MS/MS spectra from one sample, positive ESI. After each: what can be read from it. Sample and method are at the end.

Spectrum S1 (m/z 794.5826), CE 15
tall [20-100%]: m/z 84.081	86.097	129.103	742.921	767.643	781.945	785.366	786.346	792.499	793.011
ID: Likely multiply charged ion. This ion alone may not settle the call. Estimated probability 0.90. The spectrum may be mixed. Retention time: 451 s.

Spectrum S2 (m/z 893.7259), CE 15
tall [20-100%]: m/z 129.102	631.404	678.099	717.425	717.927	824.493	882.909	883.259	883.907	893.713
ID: Likely multiply charged ion. This ion alone may not settle the call. Estimated probability 0.90. The spectrum may be mixed. Retention time: 454 s.

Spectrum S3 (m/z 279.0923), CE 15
tall [20-100%]: m/z 201.047 [C12H10OP+]	279.092 [C18H16OP+ (precursor)]
medium [5-20%]: m/z 151.088	183.038	202.048	210.246
short [0-5%]: m/z 156.890	163.841	203.050	230.773
ID: Tentatively Triphenylphosphine oxide, O=P(c1ccccc1)(c1ccccc1)c1ccccc1 (C18H15OP, [M+H]+). This scan alone may not settle the call. Estimated probability 0.58. Retention time: 439 s.
Chance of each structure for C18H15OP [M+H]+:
  Triphenylphosphine oxide, O=P(c1ccccc1)(c1ccccc1)c1ccccc1 (0.58)
  other (0.42)

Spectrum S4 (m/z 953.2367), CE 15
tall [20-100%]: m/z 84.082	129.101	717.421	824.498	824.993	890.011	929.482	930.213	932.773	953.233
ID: Likely multiply charged ion. This ion alone may not settle the call. Estimated probability 0.90. The spectrum may be mixed. Retention time: 453 s.

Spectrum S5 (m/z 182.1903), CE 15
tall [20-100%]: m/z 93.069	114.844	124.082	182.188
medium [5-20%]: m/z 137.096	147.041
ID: Tentative composition C12H24N+. Much of the strong signal is not assigned to this ion. Retention time: 442 s.

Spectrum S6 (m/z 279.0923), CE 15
tall [20-100%]: m/z 201.046 [C12H10OP+]	279.093 [C18H16OP+ (precursor)]
medium [5-20%]: m/z 133.916	134.095	146.022	177.921	198.929	202.042	202.049	263.123
ID: Tentatively Triphenylphosphine oxide, O=P(c1ccccc1)(c1ccccc1)c1ccccc1 (C18H15OP, [M+H]+). Likely class: Benzene and substituted derivatives. Estimated probability 0.61. Retention time: 439 s.
Chance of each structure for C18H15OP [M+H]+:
  Triphenylphosphine oxide, O=P(c1ccccc1)(c1ccccc1)c1ccccc1 (0.61)
  other (0.39)

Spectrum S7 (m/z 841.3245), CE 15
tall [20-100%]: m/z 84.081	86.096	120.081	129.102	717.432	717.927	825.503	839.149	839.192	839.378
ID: Unassigned. The spectrum may be mixed. Retention time: 455 s.

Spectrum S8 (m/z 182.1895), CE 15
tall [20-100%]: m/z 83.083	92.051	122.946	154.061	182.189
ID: Tentative composition C12H24N+. Much of the strong signal is not assigned to this ion. Retention time: 433 s.

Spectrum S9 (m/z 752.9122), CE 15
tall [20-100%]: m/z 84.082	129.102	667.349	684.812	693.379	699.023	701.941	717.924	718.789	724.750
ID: No confident match or formula. The spectrum may be mixed. Retention time: 449 s.

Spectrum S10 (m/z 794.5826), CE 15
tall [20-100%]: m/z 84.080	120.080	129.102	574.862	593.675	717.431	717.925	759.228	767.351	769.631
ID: Likely multiply charged ion. This ion alone may not settle the call. Estimated probability 0.90. The spectrum may be mixed. Retention time: 452 s.

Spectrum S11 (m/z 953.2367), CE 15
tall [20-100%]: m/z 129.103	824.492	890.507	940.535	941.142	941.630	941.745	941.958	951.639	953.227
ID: Likely multiply charged ion. This ion alone may not settle the call. Estimated probability 0.90. The spectrum may be mixed. Retention time: 454 s.

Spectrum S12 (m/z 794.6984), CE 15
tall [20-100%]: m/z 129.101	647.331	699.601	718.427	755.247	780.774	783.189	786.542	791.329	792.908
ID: Unknown. The spectrum may be mixed. Retention time: 449 s.

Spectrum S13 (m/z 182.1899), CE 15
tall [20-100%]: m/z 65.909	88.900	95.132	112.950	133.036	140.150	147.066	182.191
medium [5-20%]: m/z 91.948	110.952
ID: Tentative composition C12H24N+. This scan alone may not settle the call. Much of the strong signal is not assigned to this ion. Retention time: 436 s.

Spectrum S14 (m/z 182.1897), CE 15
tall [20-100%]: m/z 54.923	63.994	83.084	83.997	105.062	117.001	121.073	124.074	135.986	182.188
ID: Ion formula C12H24N+; adduct and structure open. This scan alone may not settle the call. Much of the strong signal is not assigned to this ion. Retention time: 437 s.

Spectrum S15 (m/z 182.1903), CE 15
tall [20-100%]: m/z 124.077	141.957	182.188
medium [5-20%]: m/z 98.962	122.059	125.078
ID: Tentative composition C12H24N+. Much of the strong signal is not assigned to this ion. Retention time: 444 s.

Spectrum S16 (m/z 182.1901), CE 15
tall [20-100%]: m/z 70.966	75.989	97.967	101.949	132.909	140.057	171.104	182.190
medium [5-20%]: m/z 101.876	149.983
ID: Tentative composition C12H24N+. This scan alone may not settle the call. Much of the strong signal is not assigned to this ion. Retention time: 435 s.

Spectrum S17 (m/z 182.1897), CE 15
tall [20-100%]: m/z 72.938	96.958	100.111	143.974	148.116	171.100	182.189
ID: Tentative composition C12H24N+. Much of the strong signal is not assigned to this ion. Retention time: 438 s.

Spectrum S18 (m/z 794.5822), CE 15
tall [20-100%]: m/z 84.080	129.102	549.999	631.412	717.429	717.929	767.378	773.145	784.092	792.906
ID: Likely multiply charged ion. This ion alone may not settle the call. Estimated probability 0.90. The spectrum may be mixed. Retention time: 454 s.

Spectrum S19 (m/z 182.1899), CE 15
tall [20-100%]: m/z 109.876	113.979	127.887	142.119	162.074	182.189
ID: Tentative composition C12H24N+. Much of the strong signal is not assigned to this ion. Retention time: 437 s.

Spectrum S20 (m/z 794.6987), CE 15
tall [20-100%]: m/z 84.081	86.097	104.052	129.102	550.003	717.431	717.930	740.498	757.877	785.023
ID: No annotation. The spectrum may be mixed. Retention time: 459 s.

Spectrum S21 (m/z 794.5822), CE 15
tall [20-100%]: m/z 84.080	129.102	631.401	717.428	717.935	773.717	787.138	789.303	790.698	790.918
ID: Likely multiply charged ion. This ion alone may not settle the call. Estimated probability 0.90. The spectrum may be mixed. Retention time: 453 s.

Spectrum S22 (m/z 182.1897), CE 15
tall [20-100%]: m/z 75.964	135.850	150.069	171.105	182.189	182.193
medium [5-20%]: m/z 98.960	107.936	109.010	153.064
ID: Tentative composition C12H24N+. This scan alone may not settle the call. Much of the strong signal is not assigned to this ion. Retention time: 434 s.

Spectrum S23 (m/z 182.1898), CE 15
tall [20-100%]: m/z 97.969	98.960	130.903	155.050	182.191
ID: Tentative composition C12H24N+. Much of the strong signal is not assigned to this ion. Retention time: 439 s.

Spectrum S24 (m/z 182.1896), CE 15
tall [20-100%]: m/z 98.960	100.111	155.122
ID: Tentative composition C12H24N+. Much of the strong signal is not assigned to this ion. Retention time: 441 s.

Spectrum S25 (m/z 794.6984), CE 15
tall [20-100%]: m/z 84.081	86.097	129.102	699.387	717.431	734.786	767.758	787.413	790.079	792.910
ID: Not annotated. The spectrum may be mixed. Retention time: 450 s.

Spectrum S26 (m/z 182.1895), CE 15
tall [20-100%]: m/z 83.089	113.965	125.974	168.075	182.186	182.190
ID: Tentative composition C12H24N+. Much of the strong signal is not assigned to this ion. Retention time: 434 s.

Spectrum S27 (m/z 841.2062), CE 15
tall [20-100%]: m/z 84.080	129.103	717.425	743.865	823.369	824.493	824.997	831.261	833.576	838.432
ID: No annotation. The spectrum may be mixed. Retention time: 452 s.

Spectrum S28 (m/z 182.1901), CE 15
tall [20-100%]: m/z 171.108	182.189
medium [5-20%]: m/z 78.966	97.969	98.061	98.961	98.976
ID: Tentative composition C12H24N+. This scan alone may not settle the call. Retention time: 436 s.

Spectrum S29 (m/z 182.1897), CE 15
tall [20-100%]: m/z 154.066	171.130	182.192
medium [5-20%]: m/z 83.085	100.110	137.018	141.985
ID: Tentative composition C12H24N+. Retention time: 435 s.

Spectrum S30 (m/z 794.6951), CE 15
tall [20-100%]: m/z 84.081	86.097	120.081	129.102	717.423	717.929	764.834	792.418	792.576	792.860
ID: No confident match or formula. The spectrum may be mixed. Retention time: 458 s.

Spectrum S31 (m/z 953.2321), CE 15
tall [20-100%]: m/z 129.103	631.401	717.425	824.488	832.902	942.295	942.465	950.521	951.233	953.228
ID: Likely multiply charged ion. This ion alone may not settle the call. Estimated probability 0.90. The spectrum may be mixed. Retention time: 460 s.

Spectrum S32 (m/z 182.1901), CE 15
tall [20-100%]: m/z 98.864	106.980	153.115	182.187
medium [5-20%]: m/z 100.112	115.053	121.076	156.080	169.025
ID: Tentative composition C12H24N+. This scan alone may not settle the call. Much of the strong signal is not assigned to this ion. Retention time: 440 s.

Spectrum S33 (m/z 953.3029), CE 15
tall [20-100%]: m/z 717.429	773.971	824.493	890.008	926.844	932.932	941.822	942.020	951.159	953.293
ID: Likely multiply charged ion. This ion alone may not settle the call. Estimated probability 0.90. The spectrum may be mixed. Retention time: 457 s.

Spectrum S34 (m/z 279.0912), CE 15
tall [20-100%]: m/z 201.046 [C12H10OP+ (piece *P(=O)(c1ccccc1)c1ccccc1)]	202.047	202.914	279.093 [C18H16OP+ (precursor)]
medium [5-20%]: m/z 121.022	128.062	133.022	154.077	173.054	183.034
ID: [M+H]+ of C18H15OP, probably Triphenylphosphine oxide, O=P(c1ccccc1)(c1ccccc1)c1ccccc1. This scan alone may not settle the call. Estimated probability 0.83. Retention time: 441 s.
Chance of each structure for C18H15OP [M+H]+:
  Triphenylphosphine oxide, O=P(c1ccccc1)(c1ccccc1)c1ccccc1 (0.83)
  other (0.17)

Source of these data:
MS platform: Waters SYNAPT G2-S
